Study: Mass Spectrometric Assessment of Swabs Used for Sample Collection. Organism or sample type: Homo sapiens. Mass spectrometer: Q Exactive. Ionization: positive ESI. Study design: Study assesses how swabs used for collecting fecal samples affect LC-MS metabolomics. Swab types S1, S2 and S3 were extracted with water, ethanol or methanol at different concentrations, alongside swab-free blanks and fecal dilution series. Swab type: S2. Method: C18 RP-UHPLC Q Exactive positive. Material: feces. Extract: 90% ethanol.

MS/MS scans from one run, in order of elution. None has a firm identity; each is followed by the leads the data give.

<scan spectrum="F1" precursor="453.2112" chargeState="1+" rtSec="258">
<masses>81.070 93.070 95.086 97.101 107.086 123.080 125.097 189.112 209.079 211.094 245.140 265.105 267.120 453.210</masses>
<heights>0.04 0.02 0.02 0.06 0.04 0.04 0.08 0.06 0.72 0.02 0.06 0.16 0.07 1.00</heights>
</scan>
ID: Ion C21H34NaO9+, likely [M+Na]+ of C21H34O9; structure open.
Assigned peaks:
  453.210: C21H34NaO9+ precursor
  267.120: C12H20NaO5+
  265.105: C12H18NaO5+
  245.140: C12H21O5+
  209.079: C9H14NaO4+
  189.112: C9H17O4+
  125.097: C8H13O+
  123.080: C8H11O+
  107.086: C8H11+
  97.101: C7H13+
  81.070: C6H9+

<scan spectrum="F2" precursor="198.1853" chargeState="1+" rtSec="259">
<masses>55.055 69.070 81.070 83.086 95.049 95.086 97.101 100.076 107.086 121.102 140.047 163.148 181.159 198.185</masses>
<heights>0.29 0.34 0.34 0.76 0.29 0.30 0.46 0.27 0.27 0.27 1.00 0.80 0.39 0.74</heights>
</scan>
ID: Ion formula C12H24NO+; adduct and structure open.
Assigned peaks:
  198.185: C12H24NO+ precursor
  181.159: C12H21O+ (loss of NH3)
  163.148: C12H19+ (loss of H2O + NH3)
  121.102: C9H13+ (loss of C3H11NO)
  107.086: C8H11+ (loss of C4H13NO)
  100.076: C5H10NO+ (loss of C7H14)
  97.101: C7H13+
  95.086: C7H11+
  95.049: C6H7O+
  83.086: C6H11+
  81.070: C6H9+
  69.070: C5H9+
  55.055: C4H7+

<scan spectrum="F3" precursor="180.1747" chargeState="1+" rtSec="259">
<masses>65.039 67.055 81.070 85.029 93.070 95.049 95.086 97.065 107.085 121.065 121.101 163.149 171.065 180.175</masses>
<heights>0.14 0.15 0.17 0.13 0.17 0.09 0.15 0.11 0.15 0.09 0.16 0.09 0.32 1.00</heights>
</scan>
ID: Ion formula C12H22N+; adduct and structure open. Likely class: Organonitrogen compounds. May be an in-source fragment.
Assigned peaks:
  180.175: C12H22N+ precursor
  163.149: C12H19+ (loss of NH3)
  121.101: C9H13+ (loss of C3H9N)
  107.085: C8H11+ (loss of C4H11N)
  95.086: C7H11+ (loss of C5H11N)
  93.070: C7H9+ (loss of C5H13N)
  81.070: C6H9+ (loss of C6H13N)
  67.055: C5H7+
  65.039: C5H5+

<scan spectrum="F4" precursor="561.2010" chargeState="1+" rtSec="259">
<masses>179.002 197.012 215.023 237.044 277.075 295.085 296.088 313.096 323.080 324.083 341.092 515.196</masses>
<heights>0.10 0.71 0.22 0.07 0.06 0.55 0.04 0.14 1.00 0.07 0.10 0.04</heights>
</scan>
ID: Candidate ion formulas, none certain: C26H33N4O8S+, score 0.14. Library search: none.

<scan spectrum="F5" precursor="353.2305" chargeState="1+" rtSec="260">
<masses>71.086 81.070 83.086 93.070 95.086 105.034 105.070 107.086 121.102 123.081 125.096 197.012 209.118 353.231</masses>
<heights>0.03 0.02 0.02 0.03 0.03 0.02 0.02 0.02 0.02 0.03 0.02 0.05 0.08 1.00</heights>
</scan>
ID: Fragments with one fitting formula: 123.081 C8H11O+, 121.102 C9H13+, 107.086 C8H11+, 105.070 C8H9+, 95.086 C7H11+, 93.070 C7H9+, 83.086 C6H11+, 81.070 C6H9+, 71.086 C5H11+. No formula scored well. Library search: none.

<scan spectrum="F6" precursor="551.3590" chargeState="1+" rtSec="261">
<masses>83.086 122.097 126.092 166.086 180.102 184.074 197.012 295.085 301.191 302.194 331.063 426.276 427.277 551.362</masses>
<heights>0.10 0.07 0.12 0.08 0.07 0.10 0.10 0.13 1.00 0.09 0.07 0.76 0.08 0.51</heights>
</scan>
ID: Tentative composition C32H47N4O4+.
Assigned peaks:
  551.362: C32H47N4O4+ precursor
  426.276: C25H36N3O3+
  301.191: C18H25N2O2+
  295.085: C17H13NO4+•
  180.102: C10H14NO2+
  166.086: C9H12NO2+
  126.092: C7H12NO+
  122.097: C8H12N+
  83.086: C6H11+

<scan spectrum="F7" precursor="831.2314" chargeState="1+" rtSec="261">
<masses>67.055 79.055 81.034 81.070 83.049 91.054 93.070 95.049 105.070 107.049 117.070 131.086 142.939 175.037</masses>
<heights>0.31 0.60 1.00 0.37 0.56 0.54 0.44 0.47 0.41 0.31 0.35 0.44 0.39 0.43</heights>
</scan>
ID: Fragments with one fitting formula: 131.086 C10H11+, 117.070 C9H9+, 107.049 C7H7O+, 105.070 C8H9+, 95.049 C6H7O+, 93.070 C7H9+, 91.054 C7H7+, 83.049 C5H7O+, 81.070 C6H9+, 81.034 C5H5O+, 79.055 C6H7+, 67.055 C5H7+. Possible markers: 91.054 (benzyl or tropylium). No formula scored well. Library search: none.

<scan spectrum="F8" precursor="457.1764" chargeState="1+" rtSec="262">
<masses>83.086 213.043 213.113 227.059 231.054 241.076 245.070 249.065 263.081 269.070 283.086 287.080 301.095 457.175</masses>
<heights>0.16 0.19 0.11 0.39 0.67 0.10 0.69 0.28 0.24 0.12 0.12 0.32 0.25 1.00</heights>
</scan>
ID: Fragments with one fitting formula: 83.086 C6H11+. Candidate ion formulas, none certain: C24H26FN2O6+, score 0.22. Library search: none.

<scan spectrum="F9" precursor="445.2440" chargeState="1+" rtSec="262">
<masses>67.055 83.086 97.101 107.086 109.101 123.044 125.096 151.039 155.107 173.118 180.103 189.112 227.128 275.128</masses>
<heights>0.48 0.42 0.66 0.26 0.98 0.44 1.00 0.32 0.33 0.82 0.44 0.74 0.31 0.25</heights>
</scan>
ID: Ion C22H37O9+, likely [M+H]+ of C22H36O9; structure open.
Assigned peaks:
  227.128: C12H19O4+
  189.112: C9H17O4+
  173.118: C9H17O3+
  155.107: C9H15O2+
  151.039: C8H7O3+
  125.096: C8H13O+
  123.044: C7H7O2+
  109.101: C8H13+
  107.086: C8H11+
  97.101: C7H13+
  83.086: C6H11+
  67.055: C5H7+

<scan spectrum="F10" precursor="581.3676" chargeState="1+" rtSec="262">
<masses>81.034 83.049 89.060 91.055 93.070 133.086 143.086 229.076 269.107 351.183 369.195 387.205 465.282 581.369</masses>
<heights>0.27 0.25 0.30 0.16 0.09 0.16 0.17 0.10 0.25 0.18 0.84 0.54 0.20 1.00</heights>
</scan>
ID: Fragments with one fitting formula: 143.086 C11H11+, 93.070 C7H9+, 91.055 C7H7+, 89.060 C4H9O2+, 83.049 C5H7O+, 81.034 C5H5O+. Possible markers: 91.055 (benzyl or tropylium), 89.060 (polyethylene glycol unit). No formula scored well. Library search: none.

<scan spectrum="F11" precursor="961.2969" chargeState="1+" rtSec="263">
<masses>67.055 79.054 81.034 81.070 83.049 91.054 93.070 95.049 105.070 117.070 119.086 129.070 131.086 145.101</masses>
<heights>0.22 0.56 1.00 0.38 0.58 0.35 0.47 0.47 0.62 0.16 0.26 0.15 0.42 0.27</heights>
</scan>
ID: Fragments with one fitting formula: 145.101 C11H13+, 131.086 C10H11+, 129.070 C10H9+, 119.086 C9H11+, 117.070 C9H9+, 105.070 C8H9+, 95.049 C6H7O+, 93.070 C7H9+, 91.054 C7H7+, 83.049 C5H7O+, 81.070 C6H9+, 81.034 C5H5O+, 79.054 C6H7+, 67.055 C5H7+. Possible markers: 91.054 (benzyl or tropylium). No formula scored well. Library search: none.

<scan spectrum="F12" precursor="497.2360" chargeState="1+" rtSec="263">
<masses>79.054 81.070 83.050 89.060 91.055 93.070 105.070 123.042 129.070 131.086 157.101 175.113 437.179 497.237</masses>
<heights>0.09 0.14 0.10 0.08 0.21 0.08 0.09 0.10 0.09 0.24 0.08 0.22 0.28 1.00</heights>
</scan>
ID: Tentative composition C20H42KO11+. This ion alone may not settle the call.
Assigned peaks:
  497.237: C20H42KO11+ precursor
  437.179: C17H34KO10+ (loss of C3H8O)
  175.113: C12H15O+
  157.101: C12H13+
  131.086: C10H11+
  129.070: C10H9+
  105.070: C8H9+
  93.070: C7H9+
  91.055: C7H7+
  89.060: C4H9O2+
  83.050: C5H7O+
  81.070: C6H9+
  79.054: C6H7+

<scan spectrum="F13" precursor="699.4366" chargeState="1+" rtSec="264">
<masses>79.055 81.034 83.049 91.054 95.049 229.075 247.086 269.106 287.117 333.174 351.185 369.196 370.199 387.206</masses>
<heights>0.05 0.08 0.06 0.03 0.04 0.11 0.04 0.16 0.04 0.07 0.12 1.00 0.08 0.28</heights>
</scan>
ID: Fragments with one fitting formula: 83.049 C5H7O+, 81.034 C5H5O+, 79.055 C6H7+. No formula scored well. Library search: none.

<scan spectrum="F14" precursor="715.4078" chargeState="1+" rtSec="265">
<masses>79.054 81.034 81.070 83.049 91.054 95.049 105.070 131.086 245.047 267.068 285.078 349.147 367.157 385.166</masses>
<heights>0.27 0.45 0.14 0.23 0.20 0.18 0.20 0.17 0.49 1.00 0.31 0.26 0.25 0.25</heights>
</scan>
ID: Fragments with one fitting formula: 131.086 C10H11+, 105.070 C8H9+, 95.049 C6H7O+, 91.054 C7H7+, 83.049 C5H7O+, 81.070 C6H9+, 81.034 C5H5O+, 79.054 C6H7+. Possible markers: 91.054 (benzyl or tropylium). No formula scored well. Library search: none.

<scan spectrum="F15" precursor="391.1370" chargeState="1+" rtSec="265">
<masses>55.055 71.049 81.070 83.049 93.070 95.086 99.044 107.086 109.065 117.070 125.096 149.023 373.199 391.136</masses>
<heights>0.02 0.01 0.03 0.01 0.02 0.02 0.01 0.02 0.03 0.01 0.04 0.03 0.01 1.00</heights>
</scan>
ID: Tentative composition C18H24NaO8+.
Assigned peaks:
  391.136: C18H24NaO8+ precursor
  149.023: C8H5O3+
  125.096: C8H13O+
  117.070: C9H9+
  109.065: C7H9O+
  107.086: C8H11+
  99.044: C5H7O2+
  95.086: C7H11+
  93.070: C7H9+
  83.049: C5H7O+
  81.070: C6H9+
  71.049: C4H7O+
  55.055: C4H7+
